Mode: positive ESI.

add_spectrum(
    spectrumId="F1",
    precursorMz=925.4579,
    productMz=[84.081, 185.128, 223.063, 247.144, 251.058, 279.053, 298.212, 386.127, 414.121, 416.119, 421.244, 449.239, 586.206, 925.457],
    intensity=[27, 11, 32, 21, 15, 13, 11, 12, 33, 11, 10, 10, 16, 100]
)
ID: Fragments with one fitting formula: 84.081 C5H10N+. Possible markers: 84.081 (lysine or pipecolate immonium). RT = 432 s

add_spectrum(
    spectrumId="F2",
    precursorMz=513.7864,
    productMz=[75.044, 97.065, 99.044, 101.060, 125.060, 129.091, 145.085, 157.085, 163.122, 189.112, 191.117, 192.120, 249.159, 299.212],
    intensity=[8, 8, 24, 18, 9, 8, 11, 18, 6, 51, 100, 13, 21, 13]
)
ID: Fragments with one fitting formula: 163.122 C10H15N2+, 125.060 C7H9O2+, 101.060 C5H9O2+, 99.044 C5H7O2+, 97.065 C6H9O+, 75.044 C3H7O2+. RT = 434 s

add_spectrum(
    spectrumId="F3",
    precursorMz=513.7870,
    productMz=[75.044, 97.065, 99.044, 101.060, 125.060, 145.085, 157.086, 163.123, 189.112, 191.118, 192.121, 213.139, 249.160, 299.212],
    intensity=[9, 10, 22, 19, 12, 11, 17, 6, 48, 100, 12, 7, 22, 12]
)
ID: Fragments with one fitting formula: 157.086 C8H13O3+, 125.060 C7H9O2+, 101.060 C5H9O2+, 99.044 C5H7O2+, 97.065 C6H9O+, 75.044 C3H7O2+. RT = 438 s

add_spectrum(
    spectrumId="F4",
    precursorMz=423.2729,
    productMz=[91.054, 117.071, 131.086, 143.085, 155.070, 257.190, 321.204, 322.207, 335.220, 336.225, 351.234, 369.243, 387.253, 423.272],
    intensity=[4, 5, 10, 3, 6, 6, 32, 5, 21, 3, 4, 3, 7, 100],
    ion=["C7H7+", "", "C10H11+", "C11H11+", "C8H11O3+", "", "", "", "", "", "", "", "", "C22H40NaO6+ precursor"]
)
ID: Ion formula probably C22H40NaO6+. (p = 0.67). RT = 441 s

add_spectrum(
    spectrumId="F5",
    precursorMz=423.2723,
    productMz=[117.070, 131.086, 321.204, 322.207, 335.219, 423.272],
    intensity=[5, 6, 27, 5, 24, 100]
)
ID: Ranked ion formulas (unconfirmed): C24H39O6+, score 0.58. Top candidate: [M+H]+ of C24H38O6. Under C24H39O6+: fragments: 335.219 C20H31O4+, 321.204 C19H29O4+, 131.086 C10H11+, 117.070 C9H9+. RT = 444 s

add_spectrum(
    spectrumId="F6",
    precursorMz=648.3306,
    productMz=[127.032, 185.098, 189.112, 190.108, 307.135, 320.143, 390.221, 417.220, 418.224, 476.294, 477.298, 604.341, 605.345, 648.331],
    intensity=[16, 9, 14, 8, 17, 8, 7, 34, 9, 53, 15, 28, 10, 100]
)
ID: Precursor loses CO2 to 604.341. RT = 445 s

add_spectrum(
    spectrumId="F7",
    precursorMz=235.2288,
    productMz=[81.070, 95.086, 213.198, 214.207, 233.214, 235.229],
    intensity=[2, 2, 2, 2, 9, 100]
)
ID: Unassigned. RT = 449 s

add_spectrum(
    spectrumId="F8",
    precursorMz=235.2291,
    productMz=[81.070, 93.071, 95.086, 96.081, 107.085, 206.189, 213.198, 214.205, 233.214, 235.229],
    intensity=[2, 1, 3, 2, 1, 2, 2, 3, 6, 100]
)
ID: No confident match or formula. RT = 450 s

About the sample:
Organism or sample type: Discodermia (sponge)
Extract: dichloromethane-methanol (1:1)
Method: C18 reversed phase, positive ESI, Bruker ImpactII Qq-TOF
Material: frozen sponge tissue
Setting: Solomon Islands
Dataset: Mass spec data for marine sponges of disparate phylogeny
Keywords: Marine sponge, Natural products
